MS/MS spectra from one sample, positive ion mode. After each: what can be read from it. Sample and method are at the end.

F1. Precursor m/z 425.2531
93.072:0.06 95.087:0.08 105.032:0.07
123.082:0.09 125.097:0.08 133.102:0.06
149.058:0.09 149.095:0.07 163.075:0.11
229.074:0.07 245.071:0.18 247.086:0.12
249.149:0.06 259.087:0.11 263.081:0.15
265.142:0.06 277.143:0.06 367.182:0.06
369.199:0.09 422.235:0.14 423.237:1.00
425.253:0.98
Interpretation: Ion formula probably C23H37O7+. Eluted at 5.2 min.

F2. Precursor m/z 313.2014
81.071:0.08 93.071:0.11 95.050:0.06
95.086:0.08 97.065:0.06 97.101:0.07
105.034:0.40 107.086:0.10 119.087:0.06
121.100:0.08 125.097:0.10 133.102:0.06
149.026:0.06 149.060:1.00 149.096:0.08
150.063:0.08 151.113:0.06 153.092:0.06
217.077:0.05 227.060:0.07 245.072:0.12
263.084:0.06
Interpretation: C17H29O5+; most likely C17H28O5 as [M+H]+. No structure assigned. Eluted at 5.2 min.
Peaks:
- m/z 153.092 C9H13O2+
- m/z 151.113 C10H15O+
- m/z 149.096 C10H13O+
- m/z 149.060 C9H9O2+
- m/z 133.102 C10H13+
- m/z 125.097 C8H13O+
- m/z 121.100 C9H13+
- m/z 119.087 C9H11+
- m/z 107.086 C8H11+
- m/z 105.034 C7H5O+
- m/z 97.101 C7H13+
- m/z 97.065 C6H9O+
- m/z 95.086 C7H11+
- m/z 95.050 C6H7O+
- m/z 93.071 C7H9+
- m/z 81.071 C6H9+

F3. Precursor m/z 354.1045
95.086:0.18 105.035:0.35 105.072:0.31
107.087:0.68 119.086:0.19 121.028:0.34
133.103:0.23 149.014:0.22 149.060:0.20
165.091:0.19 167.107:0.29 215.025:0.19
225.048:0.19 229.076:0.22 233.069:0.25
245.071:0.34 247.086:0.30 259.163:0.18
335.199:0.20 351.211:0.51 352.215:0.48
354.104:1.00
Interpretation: Small ions: 107.087 C8H11+, 95.086 C7H11+. Formula: undetermined. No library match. Eluted at 5.2 min.

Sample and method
MS platform: impact
This injection: run type: blank; method: C18 RP-UHPLC, positive mode, Bruker Maxis Impact
Dataset: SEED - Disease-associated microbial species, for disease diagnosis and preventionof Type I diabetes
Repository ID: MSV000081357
